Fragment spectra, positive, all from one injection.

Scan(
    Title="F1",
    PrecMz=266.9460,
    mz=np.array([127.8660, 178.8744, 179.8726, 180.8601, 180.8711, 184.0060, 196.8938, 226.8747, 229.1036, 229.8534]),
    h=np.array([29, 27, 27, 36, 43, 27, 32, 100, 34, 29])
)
Likely inorganic or metal-containing ion. Observed at 528 s.

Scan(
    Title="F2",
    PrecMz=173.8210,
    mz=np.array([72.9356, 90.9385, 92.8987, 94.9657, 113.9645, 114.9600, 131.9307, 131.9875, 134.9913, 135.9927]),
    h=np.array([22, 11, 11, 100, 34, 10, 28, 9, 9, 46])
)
Likely inorganic or metal-containing ion. Observed at 526 s.

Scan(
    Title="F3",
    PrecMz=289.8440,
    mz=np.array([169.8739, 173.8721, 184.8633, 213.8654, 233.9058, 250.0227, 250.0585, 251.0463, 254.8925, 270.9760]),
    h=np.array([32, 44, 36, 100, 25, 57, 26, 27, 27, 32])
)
Likely inorganic or metal-containing ion. Observed at 530 s.

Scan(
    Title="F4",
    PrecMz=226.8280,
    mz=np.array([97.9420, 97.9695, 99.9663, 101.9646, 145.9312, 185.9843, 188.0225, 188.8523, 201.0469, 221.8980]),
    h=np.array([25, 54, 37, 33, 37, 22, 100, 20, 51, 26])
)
Likely inorganic or metal-containing ion. Observed at 530 s.

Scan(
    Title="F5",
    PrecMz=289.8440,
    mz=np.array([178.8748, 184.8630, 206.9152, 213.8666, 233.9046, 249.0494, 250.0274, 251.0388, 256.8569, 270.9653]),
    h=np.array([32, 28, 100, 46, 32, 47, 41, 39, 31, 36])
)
Likely inorganic or metal-containing ion. Observed at 528 s.

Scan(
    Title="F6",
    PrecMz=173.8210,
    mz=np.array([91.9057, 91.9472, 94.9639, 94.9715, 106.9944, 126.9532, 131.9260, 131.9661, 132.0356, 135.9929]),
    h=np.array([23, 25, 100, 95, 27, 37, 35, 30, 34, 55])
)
Likely inorganic or metal-containing ion. Observed at 525 s.

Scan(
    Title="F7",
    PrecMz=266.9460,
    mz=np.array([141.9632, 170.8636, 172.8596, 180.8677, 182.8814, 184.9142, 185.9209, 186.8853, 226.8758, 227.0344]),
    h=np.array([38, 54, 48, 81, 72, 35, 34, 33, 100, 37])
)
Likely inorganic or metal-containing ion. Observed at 527 s.

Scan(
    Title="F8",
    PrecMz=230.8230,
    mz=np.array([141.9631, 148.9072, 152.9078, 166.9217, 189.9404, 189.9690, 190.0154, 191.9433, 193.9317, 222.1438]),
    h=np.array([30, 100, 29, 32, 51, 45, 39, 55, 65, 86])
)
Likely inorganic or metal-containing ion. Observed at 526 s.

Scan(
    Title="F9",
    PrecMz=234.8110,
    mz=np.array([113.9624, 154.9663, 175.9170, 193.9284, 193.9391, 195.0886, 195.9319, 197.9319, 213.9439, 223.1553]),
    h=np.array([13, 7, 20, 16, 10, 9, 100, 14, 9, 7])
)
Likely inorganic or metal-containing ion. Observed at 530 s.

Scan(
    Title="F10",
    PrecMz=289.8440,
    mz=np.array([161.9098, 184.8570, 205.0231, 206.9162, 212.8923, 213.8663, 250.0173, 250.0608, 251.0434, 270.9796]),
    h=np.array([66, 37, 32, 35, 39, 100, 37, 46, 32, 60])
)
Likely inorganic or metal-containing ion. Observed at 529 s.

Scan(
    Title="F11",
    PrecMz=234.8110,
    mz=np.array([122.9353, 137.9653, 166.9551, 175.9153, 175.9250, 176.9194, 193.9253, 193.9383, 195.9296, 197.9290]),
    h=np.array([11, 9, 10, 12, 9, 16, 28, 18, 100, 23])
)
Likely inorganic or metal-containing ion. Observed at 529 s.

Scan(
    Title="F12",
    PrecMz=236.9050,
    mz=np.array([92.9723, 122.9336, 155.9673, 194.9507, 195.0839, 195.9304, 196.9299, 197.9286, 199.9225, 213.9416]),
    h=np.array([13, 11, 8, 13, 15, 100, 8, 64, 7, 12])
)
Likely inorganic or metal-containing ion. Observed at 526 s.

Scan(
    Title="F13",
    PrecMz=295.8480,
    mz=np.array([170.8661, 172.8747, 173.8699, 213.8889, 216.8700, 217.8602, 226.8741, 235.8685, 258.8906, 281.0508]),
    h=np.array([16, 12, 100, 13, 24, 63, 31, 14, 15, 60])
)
Likely inorganic or metal-containing ion. Observed at 528 s.

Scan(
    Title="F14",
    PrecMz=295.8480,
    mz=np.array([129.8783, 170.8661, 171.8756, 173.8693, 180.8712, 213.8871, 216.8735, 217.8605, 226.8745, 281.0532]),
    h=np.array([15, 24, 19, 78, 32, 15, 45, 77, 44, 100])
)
Likely inorganic or metal-containing ion. Observed at 529 s.

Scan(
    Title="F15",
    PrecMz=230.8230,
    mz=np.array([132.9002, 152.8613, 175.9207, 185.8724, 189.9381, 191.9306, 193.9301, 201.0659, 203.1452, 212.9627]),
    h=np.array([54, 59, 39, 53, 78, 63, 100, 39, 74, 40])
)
Likely inorganic or metal-containing ion. Observed at 526 s.

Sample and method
MS platform: Xevo TQ MS
Run type: blank
Title: L psaliote H35 pure compared on three substrates
Keywords: Hyperparasite fungi
